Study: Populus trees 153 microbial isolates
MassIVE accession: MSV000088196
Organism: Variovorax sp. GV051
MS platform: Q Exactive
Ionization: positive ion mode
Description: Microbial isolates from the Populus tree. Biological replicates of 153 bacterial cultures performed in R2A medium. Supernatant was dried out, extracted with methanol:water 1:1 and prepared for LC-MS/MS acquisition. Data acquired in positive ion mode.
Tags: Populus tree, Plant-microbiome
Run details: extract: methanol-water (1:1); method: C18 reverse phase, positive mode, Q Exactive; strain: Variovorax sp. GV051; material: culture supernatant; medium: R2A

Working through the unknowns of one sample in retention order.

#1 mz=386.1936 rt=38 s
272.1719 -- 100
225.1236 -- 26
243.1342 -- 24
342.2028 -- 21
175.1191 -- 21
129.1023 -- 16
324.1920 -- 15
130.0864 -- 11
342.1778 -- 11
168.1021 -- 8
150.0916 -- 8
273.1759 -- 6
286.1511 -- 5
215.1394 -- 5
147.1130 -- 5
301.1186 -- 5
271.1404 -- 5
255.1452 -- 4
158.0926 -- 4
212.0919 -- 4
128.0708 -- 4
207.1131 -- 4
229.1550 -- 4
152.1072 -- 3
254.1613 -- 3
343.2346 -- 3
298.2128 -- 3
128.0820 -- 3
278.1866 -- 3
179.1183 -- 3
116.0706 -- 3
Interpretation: Fragments with one fitting formula: 150.0916 C9H12NO+, 147.1130 C6H15N2O2+, 130.0864 C6H12NO2+. Formula: undetermined. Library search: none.

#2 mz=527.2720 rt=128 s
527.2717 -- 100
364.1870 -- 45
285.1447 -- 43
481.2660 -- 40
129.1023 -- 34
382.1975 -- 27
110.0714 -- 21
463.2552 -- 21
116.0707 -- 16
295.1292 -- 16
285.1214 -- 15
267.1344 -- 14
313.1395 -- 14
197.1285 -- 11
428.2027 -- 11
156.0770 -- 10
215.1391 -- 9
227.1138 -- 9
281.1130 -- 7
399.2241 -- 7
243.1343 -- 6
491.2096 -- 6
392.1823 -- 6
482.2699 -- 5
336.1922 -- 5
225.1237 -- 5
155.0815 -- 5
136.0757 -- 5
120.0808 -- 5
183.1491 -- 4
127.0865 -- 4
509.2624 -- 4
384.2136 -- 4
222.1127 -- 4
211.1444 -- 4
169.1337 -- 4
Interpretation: Neutral losses: CH2O2 to 481.2660, CH2O2 + H2O to 463.2552. Fragments with one fitting formula: 169.1337 C9H17N2O+, 156.0770 C6H10N3O2+, 155.0815 C7H11N2O2+, 136.0757 C8H10NO+, 127.0865 C6H11N2O+, 116.0707 C5H10NO2+, 110.0714 C5H8N3+. Candidate ion formulas, none certain: C24H39N4O9+ 0.49. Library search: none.

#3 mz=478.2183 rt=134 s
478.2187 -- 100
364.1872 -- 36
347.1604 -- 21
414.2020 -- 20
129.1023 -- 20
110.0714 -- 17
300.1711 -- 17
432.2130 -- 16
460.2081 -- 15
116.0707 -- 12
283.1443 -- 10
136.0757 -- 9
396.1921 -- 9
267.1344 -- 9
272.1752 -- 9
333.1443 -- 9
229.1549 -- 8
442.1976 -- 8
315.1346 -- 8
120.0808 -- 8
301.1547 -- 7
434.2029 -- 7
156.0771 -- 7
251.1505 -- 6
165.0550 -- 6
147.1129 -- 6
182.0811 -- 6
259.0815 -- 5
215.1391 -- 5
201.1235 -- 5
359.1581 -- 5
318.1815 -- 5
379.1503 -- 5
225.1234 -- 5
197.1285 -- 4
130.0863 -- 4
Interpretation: C23H32N3O8+; most likely C23H31N3O8 as [M+H]+. No structure assigned. A better scan would help confirm this.
Fragment ions: 110.0714 C5H8N3+; 116.0707 C5H10NO2+; 130.0863 C6H12NO2+; 136.0757 C8H10NO+; 147.1129 C6H15N2O2+; 156.0771 C6H10N3O2+; 165.0550 C9H9O3+; 182.0811 C9H12NO3+; 197.1285 C10H17N2O2+; 201.1235 C9H17N2O3+; 215.1391 C10H19N2O3+; 225.1234 C11H17N2O3+; 229.1549 C11H21N2O3+; 259.0815 C11H15O7+; 267.1344 C13H19N2O4+; 272.1752 C16H22N3O+; 283.1443 C17H19N2O2+ loss of C6H13NO6; 300.1711 C17H22N3O2+ loss of C6H10O6; 301.1547 C17H21N2O3+ loss of C6H11NO5; 315.1346 C17H19N2O4+ loss of C6H13NO4; 318.1815 C17H24N3O3+ loss of C6H8O5; 333.1443 C17H21N2O5+ loss of C6H11NO3; 347.1604 C18H23N2O5+ loss of C5H9NO3; 359.1581 C16H25NO8+•; 364.1872 C18H26N3O5+ loss of C5H6O3; 379.1503 C18H23N2O7+ loss of C5H9NO; 396.1921 C22H26N3O4+ loss of CH6O4; 414.2020 C22H28N3O5+ loss of CH2O2 + H2O; 432.2130 C22H30N3O6+ loss of CH2O2; 442.1976 C23H28N3O6+ loss of 2 H2O; 460.2081 C23H30N3O7+ loss of H2O; 478.2187 precursor

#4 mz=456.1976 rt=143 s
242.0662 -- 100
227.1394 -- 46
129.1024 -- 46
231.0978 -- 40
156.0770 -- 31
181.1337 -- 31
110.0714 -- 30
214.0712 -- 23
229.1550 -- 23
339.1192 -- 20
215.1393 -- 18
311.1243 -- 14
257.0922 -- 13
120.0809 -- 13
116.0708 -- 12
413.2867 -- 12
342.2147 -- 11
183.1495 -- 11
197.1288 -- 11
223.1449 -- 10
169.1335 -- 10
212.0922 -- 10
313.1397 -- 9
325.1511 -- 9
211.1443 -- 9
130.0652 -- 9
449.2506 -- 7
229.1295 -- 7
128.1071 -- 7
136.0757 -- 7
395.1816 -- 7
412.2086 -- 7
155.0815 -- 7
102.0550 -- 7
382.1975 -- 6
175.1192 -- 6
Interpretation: Candidate ion formulas, none certain: C20H30N3O9+ 0.60. If right, neutral C20H29N3O9, [M+H]+. Under C20H30N3O9+: peaks explained: 412.2086 C19H30N3O7+, 395.1816 C19H27N2O7+, 382.1975 C18H28N3O6+, 339.1192 C15H19N2O7+, 313.1397 C14H21N2O6+, 311.1243 C14H19N2O6+, 242.0662 C10H12NO6+, 231.0978 C9H15N2O5+, 229.1550 C11H21N2O3+, 227.1394 C11H19N2O3+, 223.1449 C12H19N2O2+, 215.1393 C10H19N2O3+, 214.0712 C9H12NO5+, 212.0922 C10H14NO4+, 211.1443 C11H19N2O2+, 197.1288 C10H17N2O2+, 183.1495 C10H19N2O+, 181.1337 C10H17N2O+, 169.1335 C9H17N2O+, 156.0770 C6H10N3O2+, 155.0815 C7H11N2O2+, 136.0757 C8H10NO+, 130.0652 C9H8N+, 128.1071 C7H14NO+, 116.0708 C5H10NO2+, 110.0714 C5H8N3+, 102.0550 C4H8NO2+. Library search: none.

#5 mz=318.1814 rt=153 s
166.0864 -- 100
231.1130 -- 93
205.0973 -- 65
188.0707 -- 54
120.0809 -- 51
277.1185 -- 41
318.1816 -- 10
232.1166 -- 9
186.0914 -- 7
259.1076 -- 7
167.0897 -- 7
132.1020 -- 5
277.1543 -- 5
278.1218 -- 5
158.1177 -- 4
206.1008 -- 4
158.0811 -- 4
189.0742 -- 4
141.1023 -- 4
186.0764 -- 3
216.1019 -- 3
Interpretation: [M+H]+ of C17H23N3O3; probably H-ile-trp-oh, CCC(C)C(N)C(=O)NC(Cc1c[nH]c2ccccc12)C(=O)O or a near isomer.
Possible structures for C17H23N3O3 [M+H]+ (probability): H-ile-trp-oh, CCC(C)C(N)C(=O)NC(Cc1c[nH]c2ccccc12)C(=O)O: 0.07; Leu-Trp, CC(C)CC(N)C(=O)NC(Cc1c[nH]c2ccccc12)C(=O)O: 0.03; none of these: 0.90
Fragment ions: 132.1020 C6H14NO2+ loss of C11H10N2O; 158.1177 C8H16NO2+ loss of C9H8N2O; 166.0864 C9H12NO2+ loss of C8H12N2O; 186.0914 C12H12NO+ loss of C5H12N2O2; 188.0707 C11H10NO2+ loss of C6H14N2O; 205.0973 C11H13N2O2+ loss of C6H11NO; 231.1130 C13H15N2O2+ loss of C4H9NO; 259.1076 C14H15N2O3+ loss of C3H9N; 277.1543 C15H21N2O3+ loss of C2H3N; 318.1816 precursor

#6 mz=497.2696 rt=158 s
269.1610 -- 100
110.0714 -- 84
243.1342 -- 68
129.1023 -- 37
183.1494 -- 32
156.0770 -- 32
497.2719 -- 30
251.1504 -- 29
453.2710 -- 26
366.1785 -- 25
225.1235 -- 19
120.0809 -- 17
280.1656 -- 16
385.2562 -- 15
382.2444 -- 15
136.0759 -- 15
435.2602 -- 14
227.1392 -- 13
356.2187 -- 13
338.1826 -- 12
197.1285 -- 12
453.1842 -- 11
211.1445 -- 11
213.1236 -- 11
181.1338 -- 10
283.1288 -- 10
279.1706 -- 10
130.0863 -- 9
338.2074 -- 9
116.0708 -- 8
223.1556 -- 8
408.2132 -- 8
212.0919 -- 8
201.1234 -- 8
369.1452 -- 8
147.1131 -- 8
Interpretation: C22H37N6O7+; most likely C22H36N6O7 as [M+H]+. No structure assigned. A better scan would help confirm this.
Fragment ions: 110.0714 C5H8N3+; 116.0708 C5H10NO2+; 130.0863 C6H12NO2+; 136.0759 C8H10NO+; 147.1131 C6H15N2O2+; 156.0770 C6H10N3O2+; 181.1338 C10H17N2O+; 183.1494 C10H19N2O+; 197.1285 C10H17N2O2+; 201.1234 C9H17N2O3+; 211.1445 C11H19N2O2+; 212.0919 C10H14NO4+; 213.1236 C10H17N2O3+; 223.1556 C11H19N4O+; 225.1235 C11H17N2O3+; 227.1392 C11H19N2O3+; 243.1342 C11H19N2O4+; 251.1504 C12H19N4O2+; 269.1610 C12H21N4O3+; 279.1706 C15H23N2O3+; 280.1656 C14H22N3O3+; 283.1288 C13H19N2O5+; 338.1826 C15H24N5O4+ loss of C7H13NO3; 338.2074 C17H28N3O4+ loss of C5H9N3O3; 356.2187 C17H30N3O5+ loss of C5H7N3O2; 366.1785 C16H24N5O5+ loss of C6H13NO2; 382.2444 C18H32N5O4+ loss of C4H5NO3; 385.2562 C17H33N6O4+ loss of C5H4O3; 408.2132 C20H30N3O6+ loss of C2H7N3O; 497.2719 precursor

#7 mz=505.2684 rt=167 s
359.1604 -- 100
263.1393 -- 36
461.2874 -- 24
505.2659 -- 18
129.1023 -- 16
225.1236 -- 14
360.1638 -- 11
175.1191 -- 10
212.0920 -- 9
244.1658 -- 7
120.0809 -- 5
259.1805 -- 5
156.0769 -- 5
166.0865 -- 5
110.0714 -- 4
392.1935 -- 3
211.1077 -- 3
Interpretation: Fragments with one fitting formula: 156.0769 C6H10N3O2+. Formula: undetermined. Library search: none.

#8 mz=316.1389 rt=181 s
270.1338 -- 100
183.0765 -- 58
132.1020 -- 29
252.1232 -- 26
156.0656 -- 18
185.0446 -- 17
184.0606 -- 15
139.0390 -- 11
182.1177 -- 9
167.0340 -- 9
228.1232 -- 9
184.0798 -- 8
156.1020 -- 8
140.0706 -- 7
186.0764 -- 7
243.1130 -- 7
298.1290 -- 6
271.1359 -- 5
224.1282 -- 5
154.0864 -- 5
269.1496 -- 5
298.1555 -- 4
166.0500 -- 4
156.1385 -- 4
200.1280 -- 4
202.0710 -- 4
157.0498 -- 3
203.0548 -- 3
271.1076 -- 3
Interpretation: C14H22NO7+; most likely C14H21NO7 as [M+H]+. No structure assigned.
Fragment ions: 132.1020 C6H14NO2+ loss of C8H8O5; 139.0390 C7H7O3+ loss of C7H15NO4; 140.0706 C7H10NO2+ loss of C7H12O5; 154.0864 C8H12NO2+ loss of C6H10O5; 156.0656 C7H10NO3+ loss of C7H12O4; 156.1020 C8H14NO2+ loss of C6H8O5; 156.1385 C9H18NO+ loss of C5H4O6; 166.0500 C8H8NO3+ loss of C6H14O4; 167.0340 C8H7O4+ loss of C6H15NO3; 182.1177 C10H16NO2+ loss of C4H6O5; 184.0606 C8H10NO4+ loss of C6H12O3; 185.0446 C8H9O5+ loss of C6H13NO2; 186.0764 C8H12NO4+ loss of C6H10O3; 224.1282 C12H18NO3+ loss of C2H4O4; 228.1232 C11H18NO4+ loss of C3H4O3; 252.1232 C13H18NO4+ loss of CH2O2 + H2O; 270.1338 C13H20NO5+ loss of CH2O2; 298.1290 C14H20NO6+ loss of H2O

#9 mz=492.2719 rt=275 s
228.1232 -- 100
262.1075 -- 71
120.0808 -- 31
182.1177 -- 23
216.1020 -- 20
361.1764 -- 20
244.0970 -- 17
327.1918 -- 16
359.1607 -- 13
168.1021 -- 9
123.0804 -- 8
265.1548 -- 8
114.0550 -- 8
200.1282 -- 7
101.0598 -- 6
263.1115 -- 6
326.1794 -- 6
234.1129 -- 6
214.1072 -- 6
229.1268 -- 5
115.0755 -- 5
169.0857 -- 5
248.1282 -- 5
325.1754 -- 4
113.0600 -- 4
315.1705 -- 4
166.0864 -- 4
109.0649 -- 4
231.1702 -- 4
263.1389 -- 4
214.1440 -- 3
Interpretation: Fragments with one fitting formula: 123.0804 C8H11O+, 115.0755 C6H11O2+, 114.0550 C5H8NO2+, 101.0598 C5H9O2+. Formula: undetermined. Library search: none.

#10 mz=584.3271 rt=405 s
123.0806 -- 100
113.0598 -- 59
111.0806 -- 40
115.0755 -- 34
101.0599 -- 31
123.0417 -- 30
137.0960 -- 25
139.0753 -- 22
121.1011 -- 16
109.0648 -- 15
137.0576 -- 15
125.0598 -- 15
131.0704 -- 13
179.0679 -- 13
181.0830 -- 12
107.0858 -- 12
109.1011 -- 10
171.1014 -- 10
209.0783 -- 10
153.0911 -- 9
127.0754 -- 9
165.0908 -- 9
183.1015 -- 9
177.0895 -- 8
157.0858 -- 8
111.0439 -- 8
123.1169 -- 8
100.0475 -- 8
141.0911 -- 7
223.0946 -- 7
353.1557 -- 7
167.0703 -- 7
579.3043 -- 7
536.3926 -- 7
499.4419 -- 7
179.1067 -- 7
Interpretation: Best ion formula, uncertain: C26H50NO13+. This ion alone may not settle the call.
Fragment ions: 101.0599 C5H9O2+; 107.0858 C8H11+; 109.0648 C7H9O+; 109.1011 C8H13+; 111.0439 C6H7O2+; 111.0806 C7H11O+; 113.0598 C6H9O2+; 115.0755 C6H11O2+; 121.1011 C9H13+; 123.0806 C8H11O+; 123.1169 C9H15+; 125.0598 C7H9O2+; 127.0754 C7H11O2+; 131.0704 C6H11O3+; 137.0960 C9H13O+; 139.0753 C8H11O2+; 141.0911 C8H13O2+; 153.0911 C9H13O2+; 157.0858 C8H13O3+; 165.0908 C10H13O2+; 167.0703 C9H11O3+; 171.1014 C9H15O3+; 179.1067 C11H15O2+; 183.1015 C10H15O3+
